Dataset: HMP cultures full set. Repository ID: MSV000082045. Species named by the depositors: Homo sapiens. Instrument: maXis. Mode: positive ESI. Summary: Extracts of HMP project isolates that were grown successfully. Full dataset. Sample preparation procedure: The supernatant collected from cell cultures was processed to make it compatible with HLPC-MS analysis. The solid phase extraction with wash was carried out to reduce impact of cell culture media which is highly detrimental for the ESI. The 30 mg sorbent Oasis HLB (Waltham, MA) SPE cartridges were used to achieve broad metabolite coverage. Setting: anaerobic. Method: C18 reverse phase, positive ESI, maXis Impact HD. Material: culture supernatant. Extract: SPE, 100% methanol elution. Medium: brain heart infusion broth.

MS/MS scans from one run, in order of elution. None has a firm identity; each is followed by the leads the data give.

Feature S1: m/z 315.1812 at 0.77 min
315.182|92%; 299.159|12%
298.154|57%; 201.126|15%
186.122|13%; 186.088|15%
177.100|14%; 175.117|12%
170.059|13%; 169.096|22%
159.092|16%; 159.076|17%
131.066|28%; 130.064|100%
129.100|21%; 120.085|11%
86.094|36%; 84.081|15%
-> Tentative composition C17H23N4O2+. Confidence 0.64.
Peaks:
315.182 = precursor
298.154 = C17H20N3O2+
201.126 = C14H17O+
186.088 = C10H10N4+•
175.117 = C6H15N4O2+
170.059 = C11H8NO+
169.096 = C8H13N2O2+
159.092 = C10H11N2+
130.064 = C9H8N+
84.081 = C5H10N+

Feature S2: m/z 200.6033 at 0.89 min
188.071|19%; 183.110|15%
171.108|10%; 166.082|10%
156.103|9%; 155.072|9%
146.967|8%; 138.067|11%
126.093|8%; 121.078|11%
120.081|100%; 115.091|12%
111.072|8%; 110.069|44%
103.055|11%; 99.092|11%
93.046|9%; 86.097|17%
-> Not annotated.

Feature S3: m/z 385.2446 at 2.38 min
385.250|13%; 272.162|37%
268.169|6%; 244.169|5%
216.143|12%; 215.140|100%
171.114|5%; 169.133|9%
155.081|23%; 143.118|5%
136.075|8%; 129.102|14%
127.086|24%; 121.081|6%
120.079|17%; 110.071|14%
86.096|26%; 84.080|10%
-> Likely formula C18H32N4O5 ([M+H]+, ion C18H33N4O5+). Confidence 0.94.
Candidates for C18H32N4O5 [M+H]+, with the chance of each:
CCC(C)C(N)C(=O)NCC(=O)N1CCCC1C(=O)NC(C(=O)O)C(C)C (in silico) 11%
CC(C)CC(N)C(=O)NCC(=O)N1CCCC1C(=O)NC(C(=O)O)C(C)C (in silico) 11%
other 78%
Peaks:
244.169 = C16H22NO+
169.133 = C9H17N2O+
155.081 = C7H11N2O2+
143.118 = C7H15N2O+
136.075 = C8H10NO+
129.102 = C6H13N2O+
127.086 = C6H11N2O+
110.071 = C5H8N3+
86.096 = C5H12N+
84.080 = C5H10N+

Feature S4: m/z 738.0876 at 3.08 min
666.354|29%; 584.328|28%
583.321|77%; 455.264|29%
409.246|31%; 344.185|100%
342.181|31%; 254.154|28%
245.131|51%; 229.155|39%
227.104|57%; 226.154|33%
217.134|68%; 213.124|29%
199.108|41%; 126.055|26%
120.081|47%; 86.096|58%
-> Low-mass fragments fit 86.096 C5H12N+.

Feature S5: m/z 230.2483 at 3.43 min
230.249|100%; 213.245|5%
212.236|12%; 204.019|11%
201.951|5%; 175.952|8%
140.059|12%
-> Tentative composition C14H32NO+.

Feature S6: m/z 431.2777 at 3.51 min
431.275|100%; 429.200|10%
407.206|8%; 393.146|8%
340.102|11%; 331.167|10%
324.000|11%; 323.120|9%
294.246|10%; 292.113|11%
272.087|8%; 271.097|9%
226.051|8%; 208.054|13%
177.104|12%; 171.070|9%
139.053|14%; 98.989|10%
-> Tentative composition C24H40NaO5+. Another ion of the same compound would help confirm this.

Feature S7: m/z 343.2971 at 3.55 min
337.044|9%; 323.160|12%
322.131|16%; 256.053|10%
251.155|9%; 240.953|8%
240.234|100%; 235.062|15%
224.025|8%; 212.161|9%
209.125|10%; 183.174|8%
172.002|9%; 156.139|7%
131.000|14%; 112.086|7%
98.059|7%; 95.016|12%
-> Tentative composition C19H39N2O3+.

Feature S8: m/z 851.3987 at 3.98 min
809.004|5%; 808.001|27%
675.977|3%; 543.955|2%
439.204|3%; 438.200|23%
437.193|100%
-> Tentative composition C48H60NaO12+. Confidence 0.79.
